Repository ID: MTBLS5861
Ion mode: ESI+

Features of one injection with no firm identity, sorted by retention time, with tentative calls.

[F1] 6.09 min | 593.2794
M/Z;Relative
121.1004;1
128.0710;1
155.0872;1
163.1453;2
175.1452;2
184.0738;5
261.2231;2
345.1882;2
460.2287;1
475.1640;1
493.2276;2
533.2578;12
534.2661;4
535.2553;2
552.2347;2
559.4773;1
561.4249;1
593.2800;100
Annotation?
Candidate ion formulas, none certain: C33H39F2N4O2S+, score 0.16. Mass differences fit C2H4O2 to 533.2578.

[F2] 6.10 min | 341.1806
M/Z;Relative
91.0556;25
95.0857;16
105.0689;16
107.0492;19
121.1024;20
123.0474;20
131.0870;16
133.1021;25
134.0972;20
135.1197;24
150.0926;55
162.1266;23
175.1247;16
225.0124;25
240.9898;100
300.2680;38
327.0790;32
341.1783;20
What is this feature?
Low-mass fragments fit 134.0972 C9H12N+, 133.1021 C10H13+, 131.0870 C10H11+, 121.1024 C9H13+, 95.0857 C7H11+, 91.0556 C7H7+. Often a marker: 91.0556 (benzyl or tropylium); isomers are possible.

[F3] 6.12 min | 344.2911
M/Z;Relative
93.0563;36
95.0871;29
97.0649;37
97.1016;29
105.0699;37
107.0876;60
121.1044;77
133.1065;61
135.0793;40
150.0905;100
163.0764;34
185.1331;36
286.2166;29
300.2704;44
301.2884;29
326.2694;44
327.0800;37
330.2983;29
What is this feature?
Low-mass fragments fit 105.0699 C8H9+, 97.1016 C7H13+.

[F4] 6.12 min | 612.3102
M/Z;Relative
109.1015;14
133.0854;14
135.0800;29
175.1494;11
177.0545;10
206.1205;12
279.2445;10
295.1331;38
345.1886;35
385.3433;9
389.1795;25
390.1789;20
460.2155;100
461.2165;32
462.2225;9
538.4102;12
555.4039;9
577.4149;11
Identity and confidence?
Low-mass fragments fit 109.1015 C8H13+.

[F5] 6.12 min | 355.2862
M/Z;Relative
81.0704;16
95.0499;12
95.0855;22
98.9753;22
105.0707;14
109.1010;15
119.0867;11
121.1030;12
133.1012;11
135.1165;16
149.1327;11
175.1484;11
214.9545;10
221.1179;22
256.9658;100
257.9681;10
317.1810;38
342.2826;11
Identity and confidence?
Ion formula probably C21H39O4+. Some main peaks are unassigned, so the spectrum may be mixed.

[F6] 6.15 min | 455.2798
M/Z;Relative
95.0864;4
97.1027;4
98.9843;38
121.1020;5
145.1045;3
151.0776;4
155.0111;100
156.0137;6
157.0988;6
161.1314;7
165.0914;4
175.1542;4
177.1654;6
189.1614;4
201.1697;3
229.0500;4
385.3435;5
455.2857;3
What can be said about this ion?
Ion formula probably C21H44O8P+. (p = 0.74).
Peak formulas, by exact mass: 98.9843 H4O4P+ | 121.1020 C9H13+ | 155.0111 C3H8O5P+ | 177.1654 C13H21+

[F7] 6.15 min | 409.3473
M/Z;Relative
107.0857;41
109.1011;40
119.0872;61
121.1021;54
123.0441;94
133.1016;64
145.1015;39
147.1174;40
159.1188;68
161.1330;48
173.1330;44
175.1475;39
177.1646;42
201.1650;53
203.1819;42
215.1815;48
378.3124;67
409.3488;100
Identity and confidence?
Ion formula probably C29H45O+. (p = 0.57).
Peak formulas, by exact mass: 107.0857 C8H11+ | 109.1011 C8H13+ | 121.1021 C9H13+ | 133.1016 C10H13+ | 145.1015 C11H13+ | 147.1174 C11H15+ | 161.1330 C12H17+ | 173.1330 C13H17+ | 177.1646 C13H21+ | 201.1650 C15H21+ | 215.1815 C16H23+ | 409.3488 C29H45O+ precursor

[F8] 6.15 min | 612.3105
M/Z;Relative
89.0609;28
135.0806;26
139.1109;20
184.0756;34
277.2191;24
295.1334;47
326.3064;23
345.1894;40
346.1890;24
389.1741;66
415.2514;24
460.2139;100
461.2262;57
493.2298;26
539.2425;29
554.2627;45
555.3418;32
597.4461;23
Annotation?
Low-mass fragments fit 89.0609 C4H9O2+. Often a marker: 89.0609 (polyethylene glycol unit); isomers are possible.

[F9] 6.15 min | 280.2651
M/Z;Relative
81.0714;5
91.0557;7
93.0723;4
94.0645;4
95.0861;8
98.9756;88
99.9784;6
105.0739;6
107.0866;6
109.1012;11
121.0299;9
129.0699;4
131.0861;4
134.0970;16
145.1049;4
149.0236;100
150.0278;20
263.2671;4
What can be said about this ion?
Low-mass fragments fit 109.1012 C8H13+, 107.0866 C8H11+, 95.0861 C7H11+.

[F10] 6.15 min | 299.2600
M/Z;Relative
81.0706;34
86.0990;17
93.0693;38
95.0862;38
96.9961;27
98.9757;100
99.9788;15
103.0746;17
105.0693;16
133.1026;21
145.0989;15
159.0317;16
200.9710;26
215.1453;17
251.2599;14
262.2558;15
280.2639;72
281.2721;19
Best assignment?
Ion formula probably C18H35O3+. Some main peaks are unassigned, so the spectrum may be mixed.

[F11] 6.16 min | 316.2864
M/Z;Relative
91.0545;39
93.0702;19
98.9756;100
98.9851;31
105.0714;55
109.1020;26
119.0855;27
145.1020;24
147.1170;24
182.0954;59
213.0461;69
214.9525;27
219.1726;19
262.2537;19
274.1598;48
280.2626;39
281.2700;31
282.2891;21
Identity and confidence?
Ion formula probably C18H38NO3+. This scan alone may not settle the call. Some main peaks are unassigned, so the spectrum may be mixed.

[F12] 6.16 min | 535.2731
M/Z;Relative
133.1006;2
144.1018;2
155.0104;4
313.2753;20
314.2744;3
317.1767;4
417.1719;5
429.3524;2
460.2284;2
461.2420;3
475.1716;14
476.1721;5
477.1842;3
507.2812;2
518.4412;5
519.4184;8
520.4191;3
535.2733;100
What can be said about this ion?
No confident match or formula.

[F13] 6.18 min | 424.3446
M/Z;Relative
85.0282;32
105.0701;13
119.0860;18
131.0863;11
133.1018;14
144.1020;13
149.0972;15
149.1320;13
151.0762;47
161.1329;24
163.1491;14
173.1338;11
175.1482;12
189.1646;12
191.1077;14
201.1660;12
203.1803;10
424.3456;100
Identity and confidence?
Ion formula probably C25H46NO4+. (p = 0.79).
Peak formulas, by exact mass: 85.0282 C4H5O2+ | 105.0701 C8H9+ | 119.0860 C9H11+ | 131.0863 C10H11+ | 133.1018 C10H13+ | 144.1020 C7H14NO2+ | 149.0972 C10H13O+ | 149.1320 C11H17+ | 151.0762 C9H11O2+ | 161.1329 C12H17+ | 163.1491 C12H19+ | 173.1338 C13H17+ | 175.1482 C13H19+ | 189.1646 C14H21+ | 191.1077 C12H15O2+ | 203.1803 C15H23+ | 424.3456 C25H46NO4+ precursor

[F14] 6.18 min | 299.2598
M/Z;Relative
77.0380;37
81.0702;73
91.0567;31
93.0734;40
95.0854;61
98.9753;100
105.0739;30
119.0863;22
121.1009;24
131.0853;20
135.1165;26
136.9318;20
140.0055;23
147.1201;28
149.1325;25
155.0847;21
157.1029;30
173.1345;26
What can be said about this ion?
Low-mass fragments fit 95.0854 C7H11+, 81.0702 C6H9+.

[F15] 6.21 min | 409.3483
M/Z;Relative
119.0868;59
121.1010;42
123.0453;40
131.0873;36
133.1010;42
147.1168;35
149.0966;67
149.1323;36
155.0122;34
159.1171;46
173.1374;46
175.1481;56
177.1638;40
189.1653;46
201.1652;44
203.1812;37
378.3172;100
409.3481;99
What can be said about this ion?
Ion formula probably C29H45O+. (p = 0.80).
Peak formulas, by exact mass: 119.0868 C9H11+ | 121.1010 C9H13+ | 133.1010 C10H13+ | 147.1168 C11H15+ | 149.0966 C10H13O+ | 149.1323 C11H17+ | 159.1171 C12H15+ | 175.1481 C13H19+ | 177.1638 C13H21+ | 189.1653 C14H21+ | 201.1652 C15H21+ | 203.1812 C15H23+ | 409.3481 C29H45O+ precursor

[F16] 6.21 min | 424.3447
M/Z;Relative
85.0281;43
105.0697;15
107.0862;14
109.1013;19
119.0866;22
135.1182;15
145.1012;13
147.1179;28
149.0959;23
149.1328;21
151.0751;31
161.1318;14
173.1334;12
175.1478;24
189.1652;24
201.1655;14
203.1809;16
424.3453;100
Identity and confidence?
Ion formula probably C25H46NO4+. (p = 0.70).
Peak formulas, by exact mass: 85.0281 C4H5O2+ | 105.0697 C8H9+ | 107.0862 C8H11+ | 109.1013 C8H13+ | 119.0866 C9H11+ | 135.1182 C10H15+ | 145.1012 C11H13+ | 147.1179 C11H15+ | 149.0959 C10H13O+ | 149.1328 C11H17+ | 151.0751 C9H11O2+ | 173.1334 C13H17+ | 175.1478 C13H19+ | 189.1652 C14H21+ | 201.1655 C15H21+ | 203.1809 C15H23+ | 424.3453 C25H46NO4+ precursor

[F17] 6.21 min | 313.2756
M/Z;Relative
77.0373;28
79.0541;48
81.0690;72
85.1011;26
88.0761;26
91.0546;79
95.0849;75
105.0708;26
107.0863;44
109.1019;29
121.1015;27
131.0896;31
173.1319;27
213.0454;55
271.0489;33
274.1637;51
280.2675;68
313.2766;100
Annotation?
Ion formula probably C19H37O3+.

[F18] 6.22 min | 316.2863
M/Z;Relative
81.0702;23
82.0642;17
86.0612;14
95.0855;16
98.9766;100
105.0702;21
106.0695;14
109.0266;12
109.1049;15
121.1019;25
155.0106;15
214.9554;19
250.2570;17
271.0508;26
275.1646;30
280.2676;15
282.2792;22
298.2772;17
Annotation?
Ion formula probably C18H38NO3+. This scan alone may not settle the call. Some main peaks are unassigned, so the spectrum may be mixed.

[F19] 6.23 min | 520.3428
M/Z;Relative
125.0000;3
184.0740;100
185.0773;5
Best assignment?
Probably LPC 18:2, C26H50NO7P, as [M+H]+. (p = 0.84).
Peak formulas, by exact mass: 184.0740 C5H15NO4P+

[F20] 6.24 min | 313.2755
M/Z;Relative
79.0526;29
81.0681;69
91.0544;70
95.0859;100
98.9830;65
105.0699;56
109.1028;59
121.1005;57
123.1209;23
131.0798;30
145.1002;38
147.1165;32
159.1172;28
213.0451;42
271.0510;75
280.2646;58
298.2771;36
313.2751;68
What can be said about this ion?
Ion formula probably C19H37O3+. Some main peaks are unassigned, so the spectrum may be mixed.

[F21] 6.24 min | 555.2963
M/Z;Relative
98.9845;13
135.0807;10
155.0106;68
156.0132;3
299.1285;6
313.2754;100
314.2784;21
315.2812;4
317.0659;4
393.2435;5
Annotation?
Tentatively the lipid LPI 16:0 (C25H49O12P, [M+H-H2O]+). (p = 0.52).
Peak formulas, by exact mass: 98.9845 H4O4P+ | 135.0807 C9H11O+ | 155.0106 C3H8O5P+ | 313.2754 C19H37O3+ | 317.0659 C9H18O10P+ | 393.2435 C19H38O6P+

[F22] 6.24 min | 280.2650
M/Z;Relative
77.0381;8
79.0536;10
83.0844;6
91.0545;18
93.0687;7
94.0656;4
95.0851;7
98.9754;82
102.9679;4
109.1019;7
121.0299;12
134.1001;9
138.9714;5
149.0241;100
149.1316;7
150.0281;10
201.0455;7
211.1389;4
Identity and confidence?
Low-mass fragments fit 109.1019 C8H13+, 77.0381 C6H5+.

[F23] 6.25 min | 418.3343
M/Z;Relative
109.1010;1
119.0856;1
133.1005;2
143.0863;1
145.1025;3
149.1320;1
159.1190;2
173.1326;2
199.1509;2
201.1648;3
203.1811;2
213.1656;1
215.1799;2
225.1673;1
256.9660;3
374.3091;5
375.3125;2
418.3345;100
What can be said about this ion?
Ion C26H44NO3+, likely [M+H]+ of C26H43NO3; structure open. (p = 0.79).
Peak formulas, by exact mass: 109.1010 C8H13+ | 119.0856 C9H11+ | 143.0863 C11H11+ | 145.1025 C11H13+ | 149.1320 C11H17+ | 173.1326 C13H17+ | 201.1648 C15H21+ | 203.1811 C15H23+ | 213.1656 C16H21+ | 215.1799 C16H23+ | 374.3091 C24H40NO2+ | 418.3345 C26H44NO3+ precursor

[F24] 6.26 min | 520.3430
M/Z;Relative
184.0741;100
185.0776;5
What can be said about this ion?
Probably LPC 18:2, C26H50NO7P, as [M+H]+. (p = 0.84).
Peak formulas, by exact mass: 184.0741 C5H15NO4P+

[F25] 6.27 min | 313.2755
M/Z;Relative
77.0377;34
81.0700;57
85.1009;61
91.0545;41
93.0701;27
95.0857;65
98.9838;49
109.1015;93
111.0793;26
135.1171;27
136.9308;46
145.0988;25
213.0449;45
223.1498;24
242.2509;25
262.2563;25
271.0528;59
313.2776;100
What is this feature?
Low-mass fragments fit 109.1015 C8H13+, 95.0857 C7H11+, 93.0701 C7H9+, 91.0545 C7H7+, 85.1009 C6H13+, 81.0700 C6H9+. Often a marker: 91.0545 (benzyl or tropylium); isomers are possible.
